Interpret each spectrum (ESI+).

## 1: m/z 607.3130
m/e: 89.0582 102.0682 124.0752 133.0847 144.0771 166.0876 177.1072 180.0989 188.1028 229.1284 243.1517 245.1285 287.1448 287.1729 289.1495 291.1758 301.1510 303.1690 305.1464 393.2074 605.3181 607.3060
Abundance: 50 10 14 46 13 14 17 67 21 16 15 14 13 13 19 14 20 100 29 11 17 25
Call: Tentative composition C33H43N4O7+. Class: Tetrapyrroles and derivatives. Estimated probability 0.82. Observed at 254 s.
Candidates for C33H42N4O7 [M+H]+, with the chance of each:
- CCC1=C(C)C(Cc2[nH]c(CC34NC(C=C5NC(=O)C(C)C5CC)=C(C)C3(CCC(=O)O)O4)c(CCC(=O)O)c2C)=NC1=O, p=6%
- CC=C1C(=O)NC(Cc2[nH]c(Cc3[nH]c(C=C4NC(=O)C(C)C4CC)c(C)c3CCC(=O)O)c(CCC(=O)O)c2C)C1=CO, p=3%
- CCC1=C(C)C(Cc2[nH]c(CC3=C(CCC(=O)O)C(=CO)C(C=C4NC(=O)C(C)C4CC)N3)c(CCC(=O)O)c2C)=NC1=O, p=3%
- C=CC1=C(C)C(Cc2[nH]c(Cc3[nH]c(C=C4NC(=O)C(C)C4CC)c(C)c3CCC(=O)O)c(CCC(=O)O)c2C)N2OC12O, p=3%
- something else, p=85%
Assigned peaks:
- 124.0752 C7H10NO+
- 144.0771 C5H10N3O2+
- 188.1028 C7H14N3O3+
- 229.1284 C9H17N4O3+
- 245.1285 C14H17N2O2+
- 289.1495 C11H21N4O5+
- 301.1510 C12H21N4O5+
- 303.1690 C17H23N2O3+
- 607.3060 precursor

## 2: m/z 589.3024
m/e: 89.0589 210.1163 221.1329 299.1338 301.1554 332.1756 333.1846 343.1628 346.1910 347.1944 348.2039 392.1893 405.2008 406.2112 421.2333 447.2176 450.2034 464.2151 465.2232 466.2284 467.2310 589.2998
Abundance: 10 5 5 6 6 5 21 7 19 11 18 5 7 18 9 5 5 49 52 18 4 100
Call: Likely formula C33H40N4O6 ([M+H]+, ion C33H41N4O6+). Class: Tetrapyrroles and derivatives. Estimated probability 0.84. Observed at 255 s.
Candidates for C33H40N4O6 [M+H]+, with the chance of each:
- CC=C1C(=CC2=NC(=Cc3[nH]c(CC4NC(=O)C(CC)=C4C)c(C)c3CCC(=O)O)C(CCC(=O)O)=C2C)NC(=O)C1C (in silico), p=13%
- something else, p=87%
Assigned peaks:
- 221.1329 C17H17+
- 299.1338 C12H19N4O5+
- 301.1554 C17H21N2O3+
- 332.1756 C21H22N3O+
- 333.1846 C23H25O2+
- 343.1628 C19H23N2O4+
- 346.1910 C22H24N3O+
- 347.1944 C19H27N2O4+
- 348.2039 C19H28N2O4+•
- 405.2008 C21H29N2O6+
- 406.2112 C24H28N3O3+
- 421.2333 C22H33N2O6+
- 447.2176 C28H31O5+
- 464.2151 C26H30N3O5+
- 465.2232 C26H31N3O5+•
- 589.2998 precursor

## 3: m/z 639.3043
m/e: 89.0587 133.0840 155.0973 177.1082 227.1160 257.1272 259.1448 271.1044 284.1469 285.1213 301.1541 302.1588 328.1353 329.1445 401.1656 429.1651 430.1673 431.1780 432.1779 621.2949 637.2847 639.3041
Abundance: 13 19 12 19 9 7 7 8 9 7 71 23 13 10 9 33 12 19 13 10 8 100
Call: Losses from the precursor: H2O to 621.2949. By mass alone: 89.0587 C4H9O2+. Possible markers: 89.0587 (polyethylene glycol unit). No confident formula. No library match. Observed at 247 s.

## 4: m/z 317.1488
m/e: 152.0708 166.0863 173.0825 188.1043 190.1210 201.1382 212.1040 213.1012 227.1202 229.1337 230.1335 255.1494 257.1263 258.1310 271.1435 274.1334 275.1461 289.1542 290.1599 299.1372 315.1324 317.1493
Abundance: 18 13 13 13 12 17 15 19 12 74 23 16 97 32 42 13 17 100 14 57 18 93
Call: Likely formula C17H20N2O4 ([M+H]+, ion C17H21N2O4+). Estimated probability 0.81. Observed at 250 s.
Assigned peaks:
- 152.0708 C8H10NO2+
- 166.0863 C9H12NO2+
- 173.0825 C11H11NO+•
- 201.1382 C13H17N2+
- 212.1040 C11H16O4+•
- 213.1012 C13H13N2O+
- 229.1337 C14H17N2O+ loss of C3H4O3
- 255.1494 C16H19N2O+ loss of CH2O3
- 271.1435 C16H19N2O2+ loss of CH2O2
- 289.1542 C16H21N2O3+ loss of CO
- 299.1372 C17H19N2O3+ loss of H2O
- 317.1493 precursor

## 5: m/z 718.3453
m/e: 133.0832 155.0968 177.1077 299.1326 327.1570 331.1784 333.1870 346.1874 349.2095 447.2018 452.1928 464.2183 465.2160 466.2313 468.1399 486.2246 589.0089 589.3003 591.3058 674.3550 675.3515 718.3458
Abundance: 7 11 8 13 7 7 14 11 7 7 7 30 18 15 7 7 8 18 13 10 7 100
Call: Losses from the precursor: CO2 to 674.3550, C5H7NO3 to 589.3003. No confident formula. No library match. Observed at 252 s.

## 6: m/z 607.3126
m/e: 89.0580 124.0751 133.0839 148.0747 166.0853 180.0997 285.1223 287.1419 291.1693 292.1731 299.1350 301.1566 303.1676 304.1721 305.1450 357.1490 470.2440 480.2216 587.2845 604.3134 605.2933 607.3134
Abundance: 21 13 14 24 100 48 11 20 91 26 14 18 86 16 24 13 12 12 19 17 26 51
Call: Tentative composition C33H43N4O7+. Class: Tetrapyrroles and derivatives. Estimated probability 0.80. Observed at 258 s.
Candidates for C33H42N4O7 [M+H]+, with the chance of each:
- CCC1=C(C)C(Cc2[nH]c(CC34NC(C=C5NC(=O)C(C)C5CC)=C(C)C3(CCC(=O)O)O4)c(CCC(=O)O)c2C)=NC1=O, p=8%
- CCC1C(=Cc2[nH]c(Cc3[nH]c(CC4NC(=O)C(C=CO)=C4C)c(C)c3CCC(=O)O)c(CCC(=O)O)c2C)NC(=O)C1C, p=4%
- CCC1=C(C)C(Cc2[nH]c(CC3=C(CCC(=O)O)C(=CO)C(C=C4NC(=O)C(C)C4CC)N3)c(CCC(=O)O)c2C)=NC1=O, p=4%
- CC=C1C(=O)NC(Cc2[nH]c(Cc3[nH]c(C=C4NC(=O)C(C)C4CC)c(C)c3CCC(=O)O)c(CCC(=O)O)c2C)C1=CO, p=3%
- CCC1=C(C)C(Cc2[nH]c(Cc3[nH]c(C=C4NC(=O)C(C)C4CC)c(C)c3CCC(=O)O)c(CCC(=O)O)c2CO)=NC1=O, p=3%
- something else, p=78%
Assigned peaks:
- 124.0751 C7H10NO+
- 148.0747 C9H10NO+
- 166.0853 C9H12NO2+
- 285.1223 C16H17N2O3+
- 287.1419 C21H19O+
- 291.1693 C16H23N2O3+
- 299.1350 C12H19N4O5+
- 305.1450 C11H21N4O6+
- 357.1490 C24H21O3+
- 470.2440 C29H32N3O3+
- 480.2216 C27H32N2O6+•
- 607.3134 precursor

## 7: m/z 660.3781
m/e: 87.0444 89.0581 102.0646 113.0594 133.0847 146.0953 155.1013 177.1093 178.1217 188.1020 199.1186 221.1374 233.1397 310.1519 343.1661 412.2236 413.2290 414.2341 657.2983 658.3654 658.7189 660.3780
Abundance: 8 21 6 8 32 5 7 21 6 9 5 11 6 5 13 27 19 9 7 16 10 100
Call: By mass alone: 146.0953 C10H12N+, 87.0444 C4H7O2+. No confident formula. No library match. Observed at 246 s.

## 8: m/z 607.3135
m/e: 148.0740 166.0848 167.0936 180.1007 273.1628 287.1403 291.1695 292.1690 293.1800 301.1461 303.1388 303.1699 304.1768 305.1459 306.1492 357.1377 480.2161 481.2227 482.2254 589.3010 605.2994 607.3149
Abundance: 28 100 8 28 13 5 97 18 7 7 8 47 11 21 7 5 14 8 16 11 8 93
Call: Tentative composition C33H43N4O7+. Class: Tetrapyrroles and derivatives. Estimated probability 0.88. Observed at 259 s.
Assigned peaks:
- 148.0740 C7H8N4+•
- 166.0848 C7H10N4O+•
- 180.1007 C10H14NO2+
- 273.1628 C21H21+
- 291.1695 C16H23N2O3+
- 292.1690 C20H22NO+
- 293.1800 C11H25N4O5+
- 303.1388 C21H19O2+
- 303.1699 C17H23N2O3+
- 305.1459 C11H21N4O6+
- 357.1377 C14H21N4O7+
- 480.2161 C31H30NO4+
- 481.2227 C28H33O7+
- 482.2254 C26H32N3O6+
- 589.3010 C33H41N4O6+ loss of H2O
- 607.3149 precursor

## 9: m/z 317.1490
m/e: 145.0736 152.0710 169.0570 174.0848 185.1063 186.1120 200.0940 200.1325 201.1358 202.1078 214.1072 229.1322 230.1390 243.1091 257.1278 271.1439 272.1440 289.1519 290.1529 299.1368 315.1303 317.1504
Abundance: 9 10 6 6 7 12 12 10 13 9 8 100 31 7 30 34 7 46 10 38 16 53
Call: Likely formula C17H20N2O4 ([M+H]+, ion C17H21N2O4+). Estimated probability 0.83. Observed at 249 s.
Assigned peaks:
- 152.0710 C8H10NO2+
- 185.1063 C12H13N2+
- 186.1120 C9H16NO3+
- 200.0940 C12H12N2O+•
- 202.1078 C9H16NO4+
- 214.1072 C10H16NO4+
- 229.1322 C14H17N2O+ loss of C3H4O3
- 257.1278 C15H17N2O2+ loss of C2H4O2
- 271.1439 C16H19N2O2+ loss of CH2O2
- 299.1368 C17H19N2O3+ loss of H2O
- 317.1504 precursor

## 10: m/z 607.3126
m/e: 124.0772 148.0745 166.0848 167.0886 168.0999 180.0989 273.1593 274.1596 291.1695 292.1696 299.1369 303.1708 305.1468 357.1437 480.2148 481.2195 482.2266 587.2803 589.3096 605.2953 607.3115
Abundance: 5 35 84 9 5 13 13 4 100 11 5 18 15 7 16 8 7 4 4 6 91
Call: Tentative composition C33H43N4O7+. Class: Tetrapyrroles and derivatives. Estimated probability 0.88. Observed at 260 s.
Assigned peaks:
- 148.0745 C9H10NO+
- 166.0848 C7H10N4O+•
- 273.1593 C16H21N2O2+
- 274.1596 C20H20N+
- 291.1695 C16H23N2O3+
- 292.1696 C20H22NO+
- 299.1369 C17H19N2O3+
- 303.1708 C17H23N2O3+
- 357.1437 C19H21N2O5+
- 482.2266 C26H32N3O6+
- 607.3115 precursor

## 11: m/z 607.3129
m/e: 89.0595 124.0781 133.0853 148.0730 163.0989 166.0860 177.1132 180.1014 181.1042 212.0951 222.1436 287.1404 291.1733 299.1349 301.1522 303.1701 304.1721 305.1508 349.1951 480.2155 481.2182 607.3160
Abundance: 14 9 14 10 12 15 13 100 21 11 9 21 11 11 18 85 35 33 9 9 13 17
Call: Tentative composition C33H43N4O7+. Class: Tetrapyrroles and derivatives. Estimated probability 0.79. Observed at 253 s.
Assigned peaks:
- 163.0989 C10H13NO+•
- 166.0860 C9H12NO2+
- 180.1014 C10H14NO2+
- 212.0951 C13H12N2O+•
- 222.1436 C8H20N3O4+
- 287.1404 C19H17N3+•
- 291.1733 C21H23O+
- 299.1349 C12H19N4O5+
- 301.1522 C14H23NO6+•
- 303.1701 C17H23N2O3+
- 305.1508 C16H21N2O4+
- 480.2155 C31H30NO4+
- 481.2182 C28H33O7+
- 607.3160 precursor

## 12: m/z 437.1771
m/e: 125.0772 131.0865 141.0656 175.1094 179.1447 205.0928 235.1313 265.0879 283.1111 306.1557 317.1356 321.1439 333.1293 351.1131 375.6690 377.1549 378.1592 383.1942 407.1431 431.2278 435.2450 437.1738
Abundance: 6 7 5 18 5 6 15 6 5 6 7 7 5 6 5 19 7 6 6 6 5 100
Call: Losses from the precursor: C2H4O2 to 377.1549. By mass alone: 141.0656 C6H9N2O2+. No confident formula. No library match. Observed at 260 s.

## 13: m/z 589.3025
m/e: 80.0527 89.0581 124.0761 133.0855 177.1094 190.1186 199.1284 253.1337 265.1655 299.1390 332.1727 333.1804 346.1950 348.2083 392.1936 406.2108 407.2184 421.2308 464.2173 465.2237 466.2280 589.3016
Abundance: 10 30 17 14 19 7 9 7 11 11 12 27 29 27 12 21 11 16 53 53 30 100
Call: Likely formula C33H40N4O6 ([M+H]+, ion C33H41N4O6+). Class: Tetrapyrroles and derivatives. A better scan would help confirm this. Estimated probability 0.70. Observed at 254 s.
Assigned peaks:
- 124.0761 C7H10NO+
- 190.1186 C7H16N3O3+
- 253.1337 C16H17N2O+
- 299.1390 C17H19N2O3+
- 332.1727 C18H24N2O4+•
- 333.1804 C18H25N2O4+
- 346.1950 C15H28N3O6+
- 392.1936 C20H28N2O6+•
- 406.2108 C24H28N3O3+
- 421.2308 C22H33N2O6+
- 464.2173 C26H30N3O5+
- 465.2237 C28H33O6+
- 589.3016 precursor

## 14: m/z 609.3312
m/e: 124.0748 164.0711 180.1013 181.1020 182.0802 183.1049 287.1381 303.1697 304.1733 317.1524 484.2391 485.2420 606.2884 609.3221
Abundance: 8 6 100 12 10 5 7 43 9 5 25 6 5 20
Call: Likely formula C33H44N4O7 ([M+H]+, ion C33H45N4O7+). Class: Tetrapyrroles and derivatives. Estimated probability 0.83. Observed at 248 s.
Candidates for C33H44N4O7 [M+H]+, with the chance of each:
- CCC1=C(C)C(Cc2[nH]c(Cc3[nH]c(CC4NC(=O)C(C)=C4CCO)c(C)c3CCC(=O)O)c(CCC(=O)O)c2C)NC1=O, p=30%
- CC=C1C(=O)NC(Cc2[nH]c(Cc3[nH]c(=CC4NC(=O)C(C)C4CC)c(=CO)c3CCC(=O)O)c(CCC(=O)O)c2C)C1C, p=4%
- CCC1C(=O)NC(Cc2[nH]c(Cc3[nH]c(C=C4NC(=O)C(C)C4CC)c(C)c3CCC(=O)O)c(CCC(=O)O)c2C)C1=CO, p=4%
- something else, p=62%
Assigned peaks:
- 124.0748 C7H10NO+
- 164.0711 C9H10NO2+
- 180.1013 C10H14NO2+
- 182.0802 C9H12NO3+
- 287.1381 C16H19N2O3+
- 303.1697 C17H23N2O3+
- 317.1524 C22H21O2+
- 609.3221 precursor

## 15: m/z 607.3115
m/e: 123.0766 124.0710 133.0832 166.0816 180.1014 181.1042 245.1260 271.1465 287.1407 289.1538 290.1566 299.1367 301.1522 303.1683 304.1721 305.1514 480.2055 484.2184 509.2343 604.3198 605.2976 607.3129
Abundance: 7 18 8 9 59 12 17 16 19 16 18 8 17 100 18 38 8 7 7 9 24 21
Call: Tentative composition C33H43N4O7+. Class: Tetrapyrroles and derivatives. Estimated probability 0.78. Observed at 253 s.
Candidates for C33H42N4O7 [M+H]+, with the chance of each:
- CCC1=C(C)C(Cc2[nH]c(CC34NC(C=C5NC(=O)C(C)C5CC)=C(C)C3(CCC(=O)O)O4)c(CCC(=O)O)c2C)=NC1=O, p=14%
- CCC1=C(C)C(Cc2[nH]c(CC3=C(CCC(=O)O)C(=CO)C(C=C4NC(=O)C(C)C4CC)N3)c(CCC(=O)O)c2C)=NC1=O, p=5%
- CCC1C(=Cc2[nH]c(Cc3[nH]c(CC4NC(=O)C(C=CO)=C4C)c(C)c3CCC(=O)O)c(CCC(=O)O)c2C)NC(=O)C1C, p=4%
- CC=C1C(=O)NC(Cc2[nH]c(Cc3[nH]c(C=C4NC(=O)C(C)C4CC)c(C)c3CCC(=O)O)c(CCC(=O)O)c2C)C1=CO, p=4%
- C=CC1=C(C)C(Cc2[nH]c(Cc3[nH]c(C=C4NC(=O)C(C)C4CC)c(C)c3CCC(=O)O)c(CCC(=O)O)c2C)N2OC12O, p=3%
- something else, p=70%
Assigned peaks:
- 123.0766 C3H11N2O3+
- 166.0816 C4H12N3O4+
- 180.1014 C10H14NO2+
- 271.1465 C21H19+
- 289.1538 C16H21N2O3+
- 299.1367 C17H19N2O3+
- 303.1683 C17H23N2O3+
- 607.3129 precursor

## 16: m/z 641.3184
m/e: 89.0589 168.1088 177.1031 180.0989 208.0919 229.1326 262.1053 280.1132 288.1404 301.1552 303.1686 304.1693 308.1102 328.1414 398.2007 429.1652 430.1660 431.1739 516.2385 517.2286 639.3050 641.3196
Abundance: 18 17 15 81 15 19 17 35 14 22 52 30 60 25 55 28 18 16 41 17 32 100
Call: By mass alone: 89.0589 C4H9O2+. Possible markers: 89.0589 (polyethylene glycol unit). Formula candidates: C33H45N4O9+ 0.15. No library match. Observed at 256 s.

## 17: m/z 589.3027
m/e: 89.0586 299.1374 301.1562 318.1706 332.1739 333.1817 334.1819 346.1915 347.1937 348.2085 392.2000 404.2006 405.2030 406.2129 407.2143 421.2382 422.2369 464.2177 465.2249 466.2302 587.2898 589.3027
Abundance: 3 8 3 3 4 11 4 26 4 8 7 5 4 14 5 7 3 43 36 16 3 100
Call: Likely formula C33H40N4O6 ([M+H]+, ion C33H41N4O6+). Class: Tetrapyrroles and derivatives. Estimated probability 0.84. Observed at 257 s.
Candidates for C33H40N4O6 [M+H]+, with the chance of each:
- CC=C1C(=CC2=NC(=Cc3[nH]c(CC4NC(=O)C(CC)=C4C)c(C)c3CCC(=O)O)C(CCC(=O)O)=C2C)NC(=O)C1C (in silico), p=13%
- something else, p=87%
Assigned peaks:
- 299.1374 C17H19N2O3+
- 318.1706 C18H24NO4+
- 332.1739 C21H22N3O+
- 333.1817 C18H25N2O4+
- 346.1915 C22H24N3O+
- 392.2000 C28H26NO+
- 406.2129 C24H28N3O3+
- 464.2177 C26H30N3O5+
- 465.2249 C28H33O6+
- 589.3027 precursor

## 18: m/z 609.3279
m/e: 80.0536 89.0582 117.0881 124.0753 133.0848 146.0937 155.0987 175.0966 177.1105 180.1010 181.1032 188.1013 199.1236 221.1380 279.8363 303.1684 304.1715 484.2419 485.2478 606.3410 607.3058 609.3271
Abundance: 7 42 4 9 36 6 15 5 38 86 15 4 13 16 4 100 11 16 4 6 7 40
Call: Likely formula C33H44N4O7 ([M+H]+, ion C33H45N4O7+). A better scan would help confirm this. Estimated probability 0.73. Observed at 244 s.
Assigned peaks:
- 124.0753 C7H10NO+
- 180.1010 C10H14NO2+
- 199.1236 C13H15N2+
- 303.1684 C17H23N2O3+
- 484.2419 C26H34N3O6+
- 609.3271 precursor

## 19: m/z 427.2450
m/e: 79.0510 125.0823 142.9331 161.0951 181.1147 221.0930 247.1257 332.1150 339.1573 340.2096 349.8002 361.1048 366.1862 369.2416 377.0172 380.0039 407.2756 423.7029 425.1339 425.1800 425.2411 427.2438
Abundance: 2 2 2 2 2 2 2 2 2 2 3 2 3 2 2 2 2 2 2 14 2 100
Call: Tentative composition C24H36NaO5+. A better scan would help confirm this. Observed at 254 s.

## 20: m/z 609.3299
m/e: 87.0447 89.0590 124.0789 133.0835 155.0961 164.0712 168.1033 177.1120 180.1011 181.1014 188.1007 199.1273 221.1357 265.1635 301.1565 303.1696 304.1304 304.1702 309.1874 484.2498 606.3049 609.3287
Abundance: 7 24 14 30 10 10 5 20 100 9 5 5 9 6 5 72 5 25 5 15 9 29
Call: Likely formula C33H44N4O7 ([M+H]+, ion C33H45N4O7+). A better scan would help confirm this. Estimated probability 0.72. Observed at 245 s.
Assigned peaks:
- 87.0447 C4H7O2+
- 164.0712 C9H10NO2+
- 180.1011 C10H14NO2+
- 265.1635 C12H25O6+
- 303.1696 C17H23N2O3+
- 484.2498 C31H34NO4+

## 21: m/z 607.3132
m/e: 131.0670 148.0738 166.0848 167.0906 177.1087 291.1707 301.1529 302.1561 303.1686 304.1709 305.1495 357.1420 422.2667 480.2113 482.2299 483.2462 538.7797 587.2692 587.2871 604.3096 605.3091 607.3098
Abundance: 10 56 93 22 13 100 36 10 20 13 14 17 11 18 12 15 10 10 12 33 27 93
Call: Tentative composition C33H43N4O7+. Class: Tetrapyrroles and derivatives. A better scan would help confirm this. Estimated probability 0.87. Observed at 257 s.
Assigned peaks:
- 148.0738 C7H8N4+•
- 166.0848 C7H10N4O+•
- 291.1707 C16H23N2O3+
- 301.1529 C17H21N2O3+
- 303.1686 C17H23N2O3+
- 305.1495 C16H21N2O4+
- 480.2113 C26H30N3O6+
- 483.2462 C27H35N2O6+
- 607.3098 precursor

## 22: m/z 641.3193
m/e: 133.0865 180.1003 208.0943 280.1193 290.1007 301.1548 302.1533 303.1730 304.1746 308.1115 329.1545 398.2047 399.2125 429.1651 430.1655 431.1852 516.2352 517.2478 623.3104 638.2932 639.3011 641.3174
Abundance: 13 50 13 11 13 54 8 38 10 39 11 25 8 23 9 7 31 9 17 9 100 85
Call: Losses from the precursor: H2O to 623.3104. By mass alone: 133.0865 C6H13O3+. No confident formula. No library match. Observed at 251 s.

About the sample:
Species: Homo sapiens
Mass spectrometer: maXis impact HD
Extract: 90% ethanol-water
Method: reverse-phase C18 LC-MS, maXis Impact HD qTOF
Material: stool (fecal swab)
Study: American Gut Phase 1 - Metabolomics
